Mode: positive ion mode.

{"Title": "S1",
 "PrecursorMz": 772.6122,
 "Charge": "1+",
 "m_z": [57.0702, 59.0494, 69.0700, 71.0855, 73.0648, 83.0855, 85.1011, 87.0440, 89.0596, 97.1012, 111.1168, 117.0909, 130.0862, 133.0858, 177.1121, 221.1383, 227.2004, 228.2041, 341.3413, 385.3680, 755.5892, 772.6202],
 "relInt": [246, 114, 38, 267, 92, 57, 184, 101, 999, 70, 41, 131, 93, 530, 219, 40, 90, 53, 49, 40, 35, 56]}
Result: Tentatively CCCCCCCCCCCCCCCCCCOCCOCCOCCOCCOCCOCCOCCOCCOCCOCCOCCO or a related isomer (C40H82O12, [M+NH4]+). Class: Organooxygen compounds. Confidence 0.57. Elutes at 9.3 min.
Annotated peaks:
  772.6202 C40H86NO12+ precursor
  385.3680 C24H49O3+
  341.3413 C22H45O2+
  227.2004 C14H27O2+
  221.1383 C10H21O5+
  177.1121 C8H17O4+
  133.0858 C6H13O3+
  117.0909 C6H13O2+
  111.1168 C8H15+
  97.1012 C7H13+
  89.0596 C4H9O2+
  87.0440 C4H7O2+
  85.1011 C6H13+
  83.0855 C6H11+
  73.0648 C4H9O+
  71.0855 C5H11+
  59.0494 C3H7O+
  57.0702 C4H9+
Candidates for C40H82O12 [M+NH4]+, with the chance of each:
  0.57 CCCCCCCCCCCCCCCCCCOCCOCCOCCOCCOCCOCCOCCOCCOCCOCCOCCO
  0.43 other

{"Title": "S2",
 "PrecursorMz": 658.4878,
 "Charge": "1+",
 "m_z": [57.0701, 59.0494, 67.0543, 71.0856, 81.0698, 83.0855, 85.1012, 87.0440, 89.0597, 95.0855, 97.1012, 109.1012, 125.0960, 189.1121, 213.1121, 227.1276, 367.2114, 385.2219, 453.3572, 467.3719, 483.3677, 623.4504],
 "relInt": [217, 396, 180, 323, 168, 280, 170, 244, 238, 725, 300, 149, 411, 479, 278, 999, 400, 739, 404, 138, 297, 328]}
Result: Ion formula probably C36H68NO9+. Elutes at 9.3 min.
Annotated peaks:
  623.4504 C36H63O8+ (H2O + NH3 lost)
  483.3677 C28H51O6+
  467.3719 C28H51O5+
  453.3572 C27H49O5+
  385.2219 C20H33O7+
  227.1276 C12H19O4+
  213.1121 C11H17O4+
  189.1121 C9H17O4+
  125.0960 C8H13O+
  109.1012 C8H13+
  97.1012 C7H13+
  95.0855 C7H11+
  87.0440 C4H7O2+
  85.1012 C6H13+
  83.0855 C6H11+
  81.0698 C6H9+
  71.0856 C5H11+
  67.0543 C5H7+
  59.0494 C3H7O+
  57.0701 C4H9+

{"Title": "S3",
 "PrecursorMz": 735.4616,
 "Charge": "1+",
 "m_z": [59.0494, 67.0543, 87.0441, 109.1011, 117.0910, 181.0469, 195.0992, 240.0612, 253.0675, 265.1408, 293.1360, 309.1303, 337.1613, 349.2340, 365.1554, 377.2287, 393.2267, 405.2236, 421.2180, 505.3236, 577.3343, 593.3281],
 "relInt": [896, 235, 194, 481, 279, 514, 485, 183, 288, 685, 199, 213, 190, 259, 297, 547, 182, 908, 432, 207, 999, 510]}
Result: Fragments with one fitting formula: 117.0910 C6H13O2+, 109.1011 C8H13+, 87.0441 C4H7O2+, 67.0543 C5H7+, 59.0494 C3H7O+. No formula scored well. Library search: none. Elutes at 9.3 min.

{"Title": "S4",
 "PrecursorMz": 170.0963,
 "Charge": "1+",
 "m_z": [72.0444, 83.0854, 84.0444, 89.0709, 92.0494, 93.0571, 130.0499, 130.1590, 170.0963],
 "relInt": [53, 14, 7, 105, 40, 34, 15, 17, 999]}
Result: Ion formula C12H12N+; adduct and structure open. Elutes at 9.3 min.

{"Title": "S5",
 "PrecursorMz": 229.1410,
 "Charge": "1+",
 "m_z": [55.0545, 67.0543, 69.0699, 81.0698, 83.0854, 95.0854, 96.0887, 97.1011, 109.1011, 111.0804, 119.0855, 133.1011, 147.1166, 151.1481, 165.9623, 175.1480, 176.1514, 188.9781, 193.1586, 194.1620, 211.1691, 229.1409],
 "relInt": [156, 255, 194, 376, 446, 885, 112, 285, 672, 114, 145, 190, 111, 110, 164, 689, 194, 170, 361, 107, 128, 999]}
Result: No formula scored well. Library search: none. Elutes at 9.3 min.

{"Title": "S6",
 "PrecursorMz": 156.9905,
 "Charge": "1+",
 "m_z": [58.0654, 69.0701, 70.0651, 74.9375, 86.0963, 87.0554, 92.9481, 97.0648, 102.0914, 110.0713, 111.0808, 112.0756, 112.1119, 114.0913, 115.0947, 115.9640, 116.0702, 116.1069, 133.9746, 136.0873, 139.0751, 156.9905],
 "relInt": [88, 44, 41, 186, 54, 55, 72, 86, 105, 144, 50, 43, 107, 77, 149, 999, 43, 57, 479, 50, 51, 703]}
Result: Likely inorganic or metal-containing ion. This scan alone may not settle the call. Confidence 0.78. Elutes at 9.3 min.

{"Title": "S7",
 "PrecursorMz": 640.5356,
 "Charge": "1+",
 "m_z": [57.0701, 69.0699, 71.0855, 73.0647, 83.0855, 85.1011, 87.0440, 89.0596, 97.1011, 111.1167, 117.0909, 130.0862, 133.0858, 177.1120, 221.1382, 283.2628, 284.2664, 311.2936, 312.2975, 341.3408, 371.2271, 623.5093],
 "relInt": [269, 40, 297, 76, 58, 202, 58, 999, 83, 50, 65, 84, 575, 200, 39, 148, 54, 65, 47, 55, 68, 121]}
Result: Tentatively CCCCCCCCCCCCCCCCCCOCCOCCOCCOCCOCCOCCOCCOCCO or a related isomer (C34H70O9, [M+NH4]+). Confidence 0.60. Elutes at 9.4 min.
Annotated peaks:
  623.5093 C34H71O9+ (NH3 lost)
  371.2271 C16H35O9+
  341.3408 C22H45O2+
  311.2936 C20H39O2+
  283.2628 C18H35O2+
  117.0909 C6H13O2+
  111.1167 C8H15+
  97.1011 C7H13+
  87.0440 C4H7O2+
  85.1011 C6H13+
  83.0855 C6H11+
  73.0647 C4H9O+
  71.0855 C5H11+
  69.0699 C5H9+
  57.0701 C4H9+
Candidates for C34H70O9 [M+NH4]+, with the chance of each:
  0.60 CCCCCCCCCCCCCCCCCCOCCOCCOCCOCCOCCOCCOCCOCCO
  0.40 other

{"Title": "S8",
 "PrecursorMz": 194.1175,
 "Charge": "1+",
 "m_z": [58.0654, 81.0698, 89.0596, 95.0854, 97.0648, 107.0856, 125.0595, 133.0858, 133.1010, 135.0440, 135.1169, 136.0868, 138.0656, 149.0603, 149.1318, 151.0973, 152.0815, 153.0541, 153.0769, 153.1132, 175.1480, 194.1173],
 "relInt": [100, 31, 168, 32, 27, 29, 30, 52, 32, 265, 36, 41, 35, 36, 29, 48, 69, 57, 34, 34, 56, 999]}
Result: C11H16NO2+; most likely C11H15NO2 as [M+H]+. No structure assigned. Confidence 0.83. Elutes at 9.4 min.
Annotated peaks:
  194.1173 C11H16NO2+ precursor
  149.0603 C9H9O2+ (C2H7N lost)
  135.1169 C10H15+ (CHNO2 lost)
  135.0440 C8H7O2+ (C3H9N lost)
  133.1010 C10H13+ (CH3NO2 lost)
  125.0595 C7H9O2+ (C4H7N lost)
  107.0856 C8H11+ (C3H5NO2 lost)
  97.0648 C6H9O+ (C5H7NO lost)
  95.0854 C7H11+ (C4H5NO2 lost)
  81.0698 C6H9+
  58.0654 C3H8N+

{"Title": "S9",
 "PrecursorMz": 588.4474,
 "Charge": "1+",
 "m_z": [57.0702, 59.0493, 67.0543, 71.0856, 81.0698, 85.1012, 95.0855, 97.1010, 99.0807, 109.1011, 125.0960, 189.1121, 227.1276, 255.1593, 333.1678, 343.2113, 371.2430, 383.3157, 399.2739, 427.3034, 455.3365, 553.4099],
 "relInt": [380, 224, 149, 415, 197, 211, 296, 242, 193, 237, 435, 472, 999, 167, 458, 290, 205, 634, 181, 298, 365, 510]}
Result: Ion formula probably C32H62NO8+. Elutes at 9.4 min.
Annotated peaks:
  553.4099 C32H57O7+ (H2O + NH3 lost)
  455.3365 C26H47O6+
  399.2739 C22H39O6+
  383.3157 C23H43O4+
  371.2430 C20H35O6+
  343.2113 C18H31O6+
  255.1593 C14H23O4+
  227.1276 C12H19O4+
  189.1121 C9H17O4+
  125.0960 C8H13O+
  109.1011 C8H13+
  99.0807 C6H11O+
  97.1010 C7H13+
  95.0855 C7H11+
  85.1012 C6H13+
  81.0698 C6H9+
  71.0856 C5H11+
  67.0543 C5H7+
  59.0493 C3H7O+
  57.0702 C4H9+

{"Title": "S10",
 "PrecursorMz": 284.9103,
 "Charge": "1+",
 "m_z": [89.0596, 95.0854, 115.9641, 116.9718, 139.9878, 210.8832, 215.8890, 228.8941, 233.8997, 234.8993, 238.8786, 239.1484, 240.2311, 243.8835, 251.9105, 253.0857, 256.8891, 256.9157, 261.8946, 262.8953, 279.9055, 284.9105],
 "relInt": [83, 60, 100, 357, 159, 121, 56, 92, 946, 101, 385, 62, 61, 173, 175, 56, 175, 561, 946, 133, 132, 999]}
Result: Likely inorganic or metal-containing ion. Confidence 0.80. Elutes at 9.4 min.

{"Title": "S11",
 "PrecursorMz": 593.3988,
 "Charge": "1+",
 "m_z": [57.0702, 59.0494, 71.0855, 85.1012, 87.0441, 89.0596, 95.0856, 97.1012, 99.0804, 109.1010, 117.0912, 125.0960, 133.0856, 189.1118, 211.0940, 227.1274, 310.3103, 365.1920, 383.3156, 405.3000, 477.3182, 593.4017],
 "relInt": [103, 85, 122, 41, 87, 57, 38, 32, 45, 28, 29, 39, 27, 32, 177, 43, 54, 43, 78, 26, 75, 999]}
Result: Fragments with one fitting formula: 133.0856 C6H13O3+, 125.0960 C8H13O+, 117.0912 C6H13O2+, 109.1010 C8H13+, 99.0804 C6H11O+, 97.1012 C7H13+, 95.0856 C7H11+, 89.0596 C4H9O2+, 87.0441 C4H7O2+, 85.1012 C6H13+, 71.0855 C5H11+, 59.0494 C3H7O+, 57.0702 C4H9+. Possible markers: 133.0856 (polyethylene glycol unit), 89.0596 (polyethylene glycol unit). No formula scored well. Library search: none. Elutes at 9.4 min.

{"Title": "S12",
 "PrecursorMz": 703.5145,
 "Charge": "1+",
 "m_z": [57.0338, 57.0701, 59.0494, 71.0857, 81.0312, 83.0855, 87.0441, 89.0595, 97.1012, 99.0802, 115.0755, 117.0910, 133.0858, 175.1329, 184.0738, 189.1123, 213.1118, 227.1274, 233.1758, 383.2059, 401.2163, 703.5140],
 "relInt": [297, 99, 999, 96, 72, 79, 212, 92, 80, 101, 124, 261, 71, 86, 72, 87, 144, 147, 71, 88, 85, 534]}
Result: Tentative formulas, best first: C42H71O8+ (score 0.87, explains 89%). Top candidate: [M+H]+ of C42H70O8. If C42H71O8+: peaks explained: 401.2163 C20H33O8+, 383.2059 C20H31O7+, 227.1274 C12H19O4+, 213.1118 C11H17O4+, 189.1123 C9H17O4+, 175.1329 C9H19O3+, 117.0910 C6H13O2+, 115.0755 C6H11O2+, 99.0802 C6H11O+, 97.1012 C7H13+, 87.0441 C4H7O2+, 83.0855 C6H11+, 71.0857 C5H11+, 59.0494 C3H7O+, 57.0701 C4H9+, 57.0338 C3H5O+. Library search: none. Elutes at 9.4 min.

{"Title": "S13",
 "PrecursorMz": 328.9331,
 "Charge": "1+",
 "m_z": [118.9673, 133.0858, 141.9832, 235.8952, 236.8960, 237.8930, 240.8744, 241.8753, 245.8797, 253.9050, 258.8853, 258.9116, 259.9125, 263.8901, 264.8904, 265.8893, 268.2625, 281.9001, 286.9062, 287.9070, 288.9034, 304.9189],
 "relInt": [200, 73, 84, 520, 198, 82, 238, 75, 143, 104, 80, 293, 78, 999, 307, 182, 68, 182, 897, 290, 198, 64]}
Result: Likely inorganic or metal-containing ion. Confidence 0.80. Elutes at 9.4 min.

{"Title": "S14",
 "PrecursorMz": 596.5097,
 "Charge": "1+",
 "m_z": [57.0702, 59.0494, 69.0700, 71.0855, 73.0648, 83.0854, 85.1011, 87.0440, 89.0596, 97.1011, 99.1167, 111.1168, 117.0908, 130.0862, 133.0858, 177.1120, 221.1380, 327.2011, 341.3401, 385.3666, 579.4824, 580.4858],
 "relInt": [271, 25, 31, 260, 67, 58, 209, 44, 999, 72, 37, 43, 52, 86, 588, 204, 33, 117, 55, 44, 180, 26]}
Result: Tentatively CCCCCCCCCCCCCCCCCCOCCOCCOCCOCCOCCOCCOCCO or a related isomer (C32H66O8, [M+NH4]+). Class: Organooxygen compounds. Confidence 0.51. Elutes at 9.4 min.
Annotated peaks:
  579.4824 C32H67O8+ (NH3 lost)
  327.2011 C14H31O8+
  117.0908 C6H13O2+
  111.1168 C8H15+
  97.1011 C7H13+
  87.0440 C4H7O2+
  85.1011 C6H13+
  83.0854 C6H11+
  73.0648 C4H9O+
  71.0855 C5H11+
  57.0702 C4H9+
Candidates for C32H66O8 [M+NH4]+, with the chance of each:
  0.51 CCCCCCCCCCCCCCCCCCOCCOCCOCCOCCOCCOCCOCCO
  0.49 other

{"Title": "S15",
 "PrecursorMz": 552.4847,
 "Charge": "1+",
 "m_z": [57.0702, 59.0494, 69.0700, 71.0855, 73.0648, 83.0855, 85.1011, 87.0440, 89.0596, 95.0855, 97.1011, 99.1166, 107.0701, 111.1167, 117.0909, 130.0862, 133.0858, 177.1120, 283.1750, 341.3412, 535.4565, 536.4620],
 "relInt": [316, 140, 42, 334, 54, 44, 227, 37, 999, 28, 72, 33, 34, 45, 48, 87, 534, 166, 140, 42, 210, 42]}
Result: Tentatively CCCCCCCCCCCCCCCCCCOCCOCCOCCOCCOCCOCCO or a related isomer (C30H62O7, [M+NH4]+). Confidence 0.66. Elutes at 9.4 min.
Annotated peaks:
  535.4565 C30H63O7+ (NH3 lost)
  283.1750 C12H27O7+
  117.0909 C6H13O2+
  111.1167 C8H15+
  97.1011 C7H13+
  85.1011 C6H13+
  83.0855 C6H11+
  73.0648 C4H9O+
  71.0855 C5H11+
  69.0700 C5H9+
  59.0494 C3H7O+
  57.0702 C4H9+
Candidates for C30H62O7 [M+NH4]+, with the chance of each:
  0.66 CCCCCCCCCCCCCCCCCCOCCOCCOCCOCCOCCOCCO
  0.34 other

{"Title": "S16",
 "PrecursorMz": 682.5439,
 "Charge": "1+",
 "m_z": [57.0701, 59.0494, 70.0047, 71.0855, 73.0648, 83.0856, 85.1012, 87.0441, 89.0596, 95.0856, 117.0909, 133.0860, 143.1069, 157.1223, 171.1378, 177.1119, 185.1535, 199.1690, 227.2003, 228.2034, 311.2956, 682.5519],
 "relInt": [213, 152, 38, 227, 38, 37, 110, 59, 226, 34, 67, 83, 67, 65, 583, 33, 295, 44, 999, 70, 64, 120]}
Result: Fragments with one fitting formula: 171.1378 C10H19O2+, 157.1223 C9H17O2+, 143.1069 C8H15O2+, 133.0860 C6H13O3+, 117.0909 C6H13O2+, 89.0596 C4H9O2+, 87.0441 C4H7O2+, 85.1012 C6H13+, 71.0855 C5H11+, 59.0494 C3H7O+, 57.0701 C4H9+. Possible markers: 89.0596 (polyethylene glycol unit). Tentative formulas, best first: C40H76NO5S+ (score 0.08, explains 93%). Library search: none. Elutes at 9.4 min.

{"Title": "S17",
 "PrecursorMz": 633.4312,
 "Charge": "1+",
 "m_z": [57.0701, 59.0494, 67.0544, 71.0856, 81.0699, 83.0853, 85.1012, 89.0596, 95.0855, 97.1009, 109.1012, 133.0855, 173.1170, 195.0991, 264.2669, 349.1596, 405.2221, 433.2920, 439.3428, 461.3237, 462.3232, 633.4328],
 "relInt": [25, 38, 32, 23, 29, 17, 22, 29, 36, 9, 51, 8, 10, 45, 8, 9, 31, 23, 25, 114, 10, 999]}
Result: Fragments with one fitting formula: 173.1170 C9H17O3+, 133.0855 C6H13O3+, 109.1012 C8H13+, 97.1009 C7H13+, 95.0855 C7H11+, 89.0596 C4H9O2+, 85.1012 C6H13+, 83.0853 C6H11+, 81.0699 C6H9+, 71.0856 C5H11+, 67.0544 C5H7+, 59.0494 C3H7O+, 57.0701 C4H9+. Possible markers: 89.0596 (polyethylene glycol unit). No formula scored well. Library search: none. Elutes at 9.4 min.

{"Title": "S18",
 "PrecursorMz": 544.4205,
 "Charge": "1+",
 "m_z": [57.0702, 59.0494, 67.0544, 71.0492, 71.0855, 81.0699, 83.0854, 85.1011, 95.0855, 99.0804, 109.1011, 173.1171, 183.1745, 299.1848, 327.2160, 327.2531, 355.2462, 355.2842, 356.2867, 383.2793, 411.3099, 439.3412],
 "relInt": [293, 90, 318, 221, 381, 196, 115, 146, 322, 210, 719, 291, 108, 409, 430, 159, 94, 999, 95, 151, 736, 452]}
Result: Ion formula probably C30H58NO7+. Confidence 0.87. Elutes at 9.4 min.
Annotated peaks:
  439.3412 C26H47O5+
  411.3099 C24H43O5+
  383.2793 C22H39O5+
  355.2842 C21H39O4+
  327.2531 C19H35O4+
  327.2160 C18H31O5+
  299.1848 C16H27O5+
  183.1745 C12H23O+
  173.1171 C9H17O3+
  109.1011 C8H13+
  99.0804 C6H11O+
  95.0855 C7H11+
  85.1011 C6H13+
  83.0854 C6H11+
  81.0699 C6H9+
  71.0855 C5H11+
  71.0492 C4H7O+
  67.0544 C5H7+
  59.0494 C3H7O+
  57.0702 C4H9+

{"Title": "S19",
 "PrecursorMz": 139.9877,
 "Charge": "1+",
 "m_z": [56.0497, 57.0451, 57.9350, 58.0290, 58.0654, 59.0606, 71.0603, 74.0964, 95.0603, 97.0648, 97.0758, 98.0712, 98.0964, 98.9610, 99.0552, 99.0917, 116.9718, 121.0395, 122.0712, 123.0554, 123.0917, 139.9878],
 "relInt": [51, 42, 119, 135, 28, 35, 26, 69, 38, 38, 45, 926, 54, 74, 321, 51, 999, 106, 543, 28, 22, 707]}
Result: No formula scored well. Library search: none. Elutes at 9.5 min.

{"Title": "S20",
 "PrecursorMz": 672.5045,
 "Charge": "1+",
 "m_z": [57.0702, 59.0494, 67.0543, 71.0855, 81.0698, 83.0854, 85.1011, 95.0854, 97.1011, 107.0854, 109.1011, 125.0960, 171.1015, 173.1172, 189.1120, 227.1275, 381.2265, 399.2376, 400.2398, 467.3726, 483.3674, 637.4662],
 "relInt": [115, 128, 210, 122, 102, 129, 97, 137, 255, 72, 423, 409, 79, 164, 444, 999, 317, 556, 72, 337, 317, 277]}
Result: Ion formula probably C37H70NO9+. Elutes at 9.5 min.
Annotated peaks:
  637.4662 C37H65O8+ (H2O + NH3 lost)
  483.3674 C28H51O6+
  467.3726 C28H51O5+
  399.2376 C21H35O7+
  227.1275 C12H19O4+
  189.1120 C9H17O4+
  173.1172 C9H17O3+
  171.1015 C9H15O3+
  125.0960 C8H13O+
  109.1011 C8H13+
  107.0854 C8H11+
  97.1011 C7H13+
  95.0854 C7H11+
  85.1011 C6H13+
  83.0854 C6H11+
  81.0698 C6H9+
  71.0855 C5H11+
  67.0543 C5H7+
  59.0494 C3H7O+
  57.0702 C4H9+

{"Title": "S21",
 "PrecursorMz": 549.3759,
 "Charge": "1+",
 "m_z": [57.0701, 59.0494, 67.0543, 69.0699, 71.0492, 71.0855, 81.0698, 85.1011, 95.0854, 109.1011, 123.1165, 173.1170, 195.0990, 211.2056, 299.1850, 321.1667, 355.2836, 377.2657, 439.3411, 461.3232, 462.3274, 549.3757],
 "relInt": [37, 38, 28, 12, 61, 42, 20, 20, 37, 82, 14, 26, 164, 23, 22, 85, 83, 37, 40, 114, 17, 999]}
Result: Ion formula probably C30H54NaO7+. Confidence 0.57. Elutes at 9.5 min.
Annotated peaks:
  549.3757 C30H54NaO7+ precursor
  461.3232 C26H46NaO5+ (C4H8O2 lost)
  439.3411 C26H47O5+
  377.2657 C21H38NaO4+
  355.2836 C21H39O4+
  321.1667 C16H26NaO5+
  299.1850 C16H27O5+
  211.2056 C14H27O+
  195.0990 C9H16NaO3+
  173.1170 C9H17O3+
  123.1165 C9H15+
  109.1011 C8H13+
  95.0854 C7H11+
  85.1011 C6H13+
  81.0698 C6H9+
  71.0855 C5H11+
  71.0492 C4H7O+
  69.0699 C5H9+
  67.0543 C5H7+
  59.0494 C3H7O+
  57.0701 C4H9+

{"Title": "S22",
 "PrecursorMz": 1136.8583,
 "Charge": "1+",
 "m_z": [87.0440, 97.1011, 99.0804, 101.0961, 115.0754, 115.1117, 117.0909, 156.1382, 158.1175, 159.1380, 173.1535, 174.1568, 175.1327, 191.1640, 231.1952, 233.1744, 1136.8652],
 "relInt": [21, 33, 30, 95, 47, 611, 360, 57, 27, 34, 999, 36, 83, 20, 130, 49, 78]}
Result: Fragments with one fitting formula: 173.1535 C10H21O2+, 156.1382 C9H18NO+, 117.0909 C6H13O2+, 115.1117 C7H15O+, 101.0961 C6H13O+. No formula scored well. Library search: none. Elutes at 9.5 min.

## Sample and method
Source given for the study: built environment
Acquired on: Q Exactive
Preparation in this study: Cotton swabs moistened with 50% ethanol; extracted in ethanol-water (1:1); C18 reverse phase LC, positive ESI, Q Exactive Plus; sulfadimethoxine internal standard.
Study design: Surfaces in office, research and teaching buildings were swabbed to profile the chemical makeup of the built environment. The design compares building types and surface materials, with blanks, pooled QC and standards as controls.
Sample metadata: setting: research building; surface location: garbage_can; material: metal surface swab; method: C18 positive ESI Q Exactive Plus; extract: 50% ethanol
Title: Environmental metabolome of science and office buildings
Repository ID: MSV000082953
